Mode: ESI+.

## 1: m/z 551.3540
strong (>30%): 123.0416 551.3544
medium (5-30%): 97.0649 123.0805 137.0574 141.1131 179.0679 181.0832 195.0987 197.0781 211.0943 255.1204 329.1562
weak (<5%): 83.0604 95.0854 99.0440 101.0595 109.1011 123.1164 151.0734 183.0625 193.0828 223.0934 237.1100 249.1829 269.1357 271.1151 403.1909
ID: Fragments with one fitting formula: 141.1131 C6H13N4+, 123.1164 C9H15+, 109.1011 C8H13+, 101.0595 C5H9O2+, 99.0440 C5H7O2+, 97.0649 C6H9O+, 95.0854 C7H11+, 83.0604 C4H7N2+. RT = 6.0 min

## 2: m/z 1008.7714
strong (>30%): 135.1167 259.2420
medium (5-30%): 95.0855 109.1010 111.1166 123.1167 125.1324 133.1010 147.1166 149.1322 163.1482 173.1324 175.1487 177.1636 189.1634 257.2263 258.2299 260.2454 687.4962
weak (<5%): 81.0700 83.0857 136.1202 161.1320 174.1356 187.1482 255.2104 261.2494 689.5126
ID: Fragments with one fitting formula: 173.1324 C13H17+, 163.1482 C12H19+, 149.1322 C11H17+, 147.1166 C11H15+, 135.1167 C10H15+, 133.1010 C10H13+, 125.1324 C9H17+, 123.1167 C9H15+, 111.1166 C8H15+, 109.1010 C8H13+, 95.0855 C7H11+. RT = 6.1 min

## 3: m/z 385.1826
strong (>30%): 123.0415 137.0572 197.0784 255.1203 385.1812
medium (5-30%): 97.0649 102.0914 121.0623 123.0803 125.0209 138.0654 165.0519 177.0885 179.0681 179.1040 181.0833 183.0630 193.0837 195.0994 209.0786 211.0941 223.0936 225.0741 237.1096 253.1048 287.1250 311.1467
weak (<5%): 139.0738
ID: Fragments with one fitting formula: 102.0914 C5H12NO+, 97.0649 C6H9O+. Tentative formulas, best first: C17H30NaO8+ (score 0.17, explains 100%). RT = 6.0 min

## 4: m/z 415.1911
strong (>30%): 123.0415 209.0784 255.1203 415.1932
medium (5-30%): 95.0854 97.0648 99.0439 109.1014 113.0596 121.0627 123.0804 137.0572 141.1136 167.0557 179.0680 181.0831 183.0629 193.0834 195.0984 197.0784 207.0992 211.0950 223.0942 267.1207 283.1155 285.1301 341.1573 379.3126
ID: Fragments with one fitting formula: 141.1136 C6H13N4+, 113.0596 C6H9O2+, 109.1014 C8H13+, 99.0439 C5H7O2+, 97.0648 C6H9O+, 95.0854 C7H11+. RT = 6.1 min

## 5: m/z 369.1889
strong (>30%): 123.0415 [C5H8NaO2+] 181.0834 [C8H14NaO3+] 209.0783 [C9H14NaO4+] 237.1094 [C11H18NaO4+] 324.3259 369.1897 [C17H30NaO7+ (precursor)]
medium (5-30%): 97.0649 [C6H9O+] 99.0438 [C5H7O2+] 109.1014 [C8H13+] 121.0627 [C6H10NaO+] 123.0803 125.0209 [C4H6NaO3+] 137.0572 [C6H10NaO2+] 165.0527 [C7H10NaO3+] 177.0892 [C9H14NaO2+] 179.0673 [C8H12NaO3+] 179.1053 [C9H16NaO2+] 183.0626 [C7H12NaO4+] 193.0831 [C9H14NaO3+] 195.0987 [C9H16NaO3+] 197.0782 [C8H14NaO4+] 223.0940 [C10H16NaO4+] 239.0900 [C10H16NaO5+] 251.1254 [C12H20NaO4+] 255.1196 [C11H20NaO5+] 281.1364 [C13H22NaO5+] 295.1526 [C14H24NaO5+] 311.1465 [C14H24NaO6+]
ID: Ion C17H30NaO7+, likely [M+Na]+ of C17H30O7; structure open. (p = 0.85). RT = 6.3 min

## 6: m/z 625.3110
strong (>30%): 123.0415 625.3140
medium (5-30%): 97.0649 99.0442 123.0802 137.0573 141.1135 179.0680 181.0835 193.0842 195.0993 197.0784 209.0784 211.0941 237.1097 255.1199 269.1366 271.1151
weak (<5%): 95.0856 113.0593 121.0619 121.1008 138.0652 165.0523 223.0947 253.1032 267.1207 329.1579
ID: Tentative composition C34H50KO8+. This ion alone may not settle the call. RT = 6.0 min

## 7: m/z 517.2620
strong (>30%): 123.0415 [C5H8NaO2+] 137.0573 [C6H10NaO2+] 141.1133 181.0834 [C8H14NaO3+] 255.1199 [C11H20NaO5+] 517.2610 [C23H42NaO11+ (precursor)]
medium (5-30%): 83.0605 95.0856 [C7H11+] 97.0648 [C6H9O+] 99.0441 [C5H7O2+] 109.1012 [C8H13+] 123.0805 177.0892 [C9H14NaO2+] 179.0684 [C8H12NaO3+] 183.0626 [C7H12NaO4+] 195.0988 [C9H16NaO3+] 197.0779 [C8H14NaO4+] 209.0780 [C9H14NaO4+] 211.0937 [C9H16NaO4+] 237.1103 [C11H18NaO4+] 251.1257 [C12H20NaO4+] 269.1362 [C12H22NaO5+] 271.1152 [C11H20NaO6+] 295.1510 [C14H24NaO5+] 311.1473 [C14H24NaO6+] 329.1584 429.3734 499.3752
ID: Tentative composition C23H42NaO11+. This ion alone may not settle the call. (p = 0.72). RT = 6.1 min

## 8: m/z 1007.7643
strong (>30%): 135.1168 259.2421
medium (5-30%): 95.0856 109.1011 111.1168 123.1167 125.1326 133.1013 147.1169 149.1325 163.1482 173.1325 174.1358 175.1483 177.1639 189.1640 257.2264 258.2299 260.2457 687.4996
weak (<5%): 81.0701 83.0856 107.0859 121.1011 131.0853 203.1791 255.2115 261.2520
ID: Fragments with one fitting formula: 173.1325 C13H17+, 163.1482 C12H19+, 149.1325 C11H17+, 147.1169 C11H15+, 135.1168 C10H15+, 133.1013 C10H13+, 125.1326 C9H17+, 123.1167 C9H15+, 111.1168 C8H15+, 109.1011 C8H13+, 95.0856 C7H11+. RT = 6.2 min

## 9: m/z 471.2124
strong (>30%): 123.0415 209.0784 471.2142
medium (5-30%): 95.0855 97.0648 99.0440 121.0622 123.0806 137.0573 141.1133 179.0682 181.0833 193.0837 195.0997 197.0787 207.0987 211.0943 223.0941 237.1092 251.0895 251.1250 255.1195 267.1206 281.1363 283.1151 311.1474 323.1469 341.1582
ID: Fragments with one fitting formula: 141.1133 C6H13N4+, 99.0440 C5H7O2+, 97.0648 C6H9O+, 95.0855 C7H11+. Tentative formulas, best first: C21H37NaO8P+ (score 0.13, explains 95%). RT = 6.0 min

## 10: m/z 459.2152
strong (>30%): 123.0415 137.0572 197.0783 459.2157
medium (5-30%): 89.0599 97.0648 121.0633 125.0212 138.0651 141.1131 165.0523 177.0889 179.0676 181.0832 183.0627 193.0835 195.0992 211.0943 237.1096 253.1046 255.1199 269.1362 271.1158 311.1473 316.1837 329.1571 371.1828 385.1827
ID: Reads as magnesium adduct ion (MgC16H38N3O8Cl+). (p = 0.57). RT = 6.0 min

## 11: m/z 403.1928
strong (>30%): 123.0415 [C5H8NaO2+] 137.0571 [C6H10NaO2+] 197.0783 [C8H14NaO4+] 255.1202 [C11H20NaO5+] 329.1569 [C14H26NaO7+] 403.1944 [C17H32NaO9+ (precursor)]
medium (5-30%): 95.0855 [C7H11+] 97.0648 [C6H9O+] 99.0439 [C5H7O2+] 101.0596 [C5H9O2+] 109.1011 [C8H13+] 123.0804 129.0181 [C5H5O4+] 138.0651 157.0136 [C6H5O5+] 179.0681 [C8H12NaO3+] 181.0833 [C8H14NaO3+] 183.0628 [C7H12NaO4+] 185.0807 [C9H13O4+] 195.0994 [C9H16NaO3+] 211.0936 [C9H16NaO4+] 271.1176
weak (<5%): 80.0233 113.0596 [C6H9O2+] 125.0211 [C4H6NaO3+] 165.0527 [C7H10NaO3+] 169.0855 [C9H13O3+] 179.1052 [C9H16NaO2+]
ID: Tentative composition C17H32NaO9+. (p = 0.64). RT = 6.1 min

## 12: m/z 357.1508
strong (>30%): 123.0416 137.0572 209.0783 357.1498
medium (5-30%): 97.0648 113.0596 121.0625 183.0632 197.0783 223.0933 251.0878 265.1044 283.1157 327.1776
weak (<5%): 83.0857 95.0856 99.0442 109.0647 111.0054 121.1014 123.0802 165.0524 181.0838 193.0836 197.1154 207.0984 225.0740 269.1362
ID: Fragments with one fitting formula: 113.0596 C6H9O2+, 97.0648 C6H9O+. Tentative formulas, best first: C15H26NaO8+ (score 0.08, explains 87%). RT = 6.0 min

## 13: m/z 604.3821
strong (>30%): 87.0441 [C4H7O2+] 177.1273 [C12H17O+ (*Cc1cc(C)c(O)c(C(C)(C)C)c1)] 207.1015 [C12H15O3+] 263.1641 [C16H23O3+ (*CCOC(=O)CCc1cc(C)c(O)c(C(C)(C)C)c1)]
medium (5-30%): 121.0647 [C8H9O+] 163.0753 [C10H11O2+] 219.1381 [C14H19O2+ (*C(=O)CCc1cc(C)c(O)c(C(C)(C)C)c1)]
weak (<5%): 81.0702 95.0857 97.0647 99.0440 100.1120 101.0597 109.0647 109.1010 111.0802 113.0595 115.0754 121.1014 122.0963 123.0415 123.0804 123.1164 137.0958 161.0967 475.2338
ID: [M+NH4]+ of C34H50O8, probably Cc1cc(CCC(=O)OCCOCCOCCOC(=O)CCc2cc(C)c(O)c(C(C)(C)C)c2)cc(C(C)(C)C)c1O. Likely class: Benzene and substituted derivatives. (p = 0.71). RT = 6.0 min.
Structure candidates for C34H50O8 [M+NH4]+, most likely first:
- Cc1cc(CCC(=O)OCCOCCOCCOC(=O)CCc2cc(C)c(O)c(C(C)(C)C)c2)cc(C(C)(C)C)c1O 0.71
- other 0.29

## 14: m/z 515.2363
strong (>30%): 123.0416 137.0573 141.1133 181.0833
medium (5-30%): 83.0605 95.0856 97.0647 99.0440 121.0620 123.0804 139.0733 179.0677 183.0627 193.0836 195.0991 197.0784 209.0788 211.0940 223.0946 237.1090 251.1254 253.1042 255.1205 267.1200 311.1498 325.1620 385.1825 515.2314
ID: Fragments with one fitting formula: 141.1133 C6H13N4+, 99.0440 C5H7O2+, 97.0647 C6H9O+, 95.0856 C7H11+, 83.0605 C4H7N2+. RT = 6.3 min

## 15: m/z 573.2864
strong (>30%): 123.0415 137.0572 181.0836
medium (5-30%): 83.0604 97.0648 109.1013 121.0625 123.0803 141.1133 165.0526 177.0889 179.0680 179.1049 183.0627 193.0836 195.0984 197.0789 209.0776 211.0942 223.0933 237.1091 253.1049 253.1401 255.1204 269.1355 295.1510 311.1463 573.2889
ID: Fragments with one fitting formula: 141.1133 C6H13N4+, 109.1013 C8H13+, 97.0648 C6H9O+, 83.0604 C4H7N2+. RT = 6.0 min

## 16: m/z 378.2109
strong (>30%): 97.0648 [C6H9O+] 99.0441 [C5H7O2+] 101.0599 [C5H9O2+] 111.0806 [C7H11O+] 113.0596 [C6H9O2+] 123.0804
medium (5-30%): 81.0700 [C6H9+] 83.0492 [C5H7O+] 85.0285 [C4H5O2+] 85.0649 [C5H9O+] 89.0596 [C4H9O2+] 93.0698 [C7H9+] 95.0855 [C7H11+] 99.0804 [C6H11O+] 109.0647 [C7H9O+] 111.0441 [C6H7O2+] 115.0752 [C6H11O2+] 125.0597 [C7H9O2+] 127.0757 [C7H11O2+] 137.0963 [C9H13O+] 139.0750 [C8H11O2+] 141.0911 [C8H13O2+] 151.0967 [C6H15O4+] 157.0861 [C8H13O3+] 179.0911 [C7H15O5+] 279.0930 337.1243 337.1624
ID: Tentative composition C17H32NO8+. This scan alone may not settle the call. (p = 0.90). RT = 6.3 min.
Structure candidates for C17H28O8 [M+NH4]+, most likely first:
- C(OCC(COCC1CO1)(COCC1CO1)COCC1CO1)C1CO1 0.20
- other 0.80

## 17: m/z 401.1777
strong (>30%): 123.0416 [C5H8NaO2+] 137.0573 [C6H10NaO2+] 197.0784 [C8H14NaO4+] 211.0942 [C9H16NaO4+]
medium (5-30%): 97.0647 [C6H9O+] 121.0624 [C6H10NaO+] 122.0964 123.0803 123.0999 125.0209 [C4H6NaO3+] 141.1134 155.0679 [C6H12NaO3+] 165.0527 [C7H10NaO3+] 179.0677 [C8H12NaO3+] 181.0836 [C8H14NaO3+] 183.0625 [C7H12NaO4+] 193.0835 [C9H14NaO3+] 195.0992 [C9H16NaO3+] 253.1057 [C11H18NaO5+] 253.1407 [C12H22NaO4+] 255.1200 [C11H20NaO5+] 271.1167 [C13H19O6+] 287.1261 312.2978 327.1461 401.1743 [C17H30NaO9+ (precursor)]
weak (<5%): 139.0733 [C6H12NaO2+] 237.1094 [C11H18NaO4+]
ID: Ion C17H30NaO9+, likely [M+Na]+ of C17H30O9; structure open. (p = 0.86). RT = 6.0 min

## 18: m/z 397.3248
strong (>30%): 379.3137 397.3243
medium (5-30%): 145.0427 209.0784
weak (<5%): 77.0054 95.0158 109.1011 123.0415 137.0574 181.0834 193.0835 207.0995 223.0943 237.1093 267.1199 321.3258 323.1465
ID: Neutral losses: H2O to 379.3137. Tentative formulas, best first: C23H45N2OS+ (score 0.46, explains 53%). RT = 6.0 min

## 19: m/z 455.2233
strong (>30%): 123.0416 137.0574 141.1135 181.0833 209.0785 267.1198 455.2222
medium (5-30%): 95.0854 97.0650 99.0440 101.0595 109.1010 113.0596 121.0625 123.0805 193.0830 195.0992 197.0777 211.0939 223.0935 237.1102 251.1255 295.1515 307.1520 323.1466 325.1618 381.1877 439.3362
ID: Fragments with one fitting formula: 141.1135 C6H13N4+, 113.0596 C6H9O2+, 109.1010 C8H13+, 101.0595 C5H9O2+, 99.0440 C5H7O2+, 97.0650 C6H9O+, 95.0854 C7H11+. RT = 6.2 min

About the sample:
Instrument: Q Exactive
Run type: blank
Method: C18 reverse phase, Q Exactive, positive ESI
Project: Lab ETNP 2017 and 2018
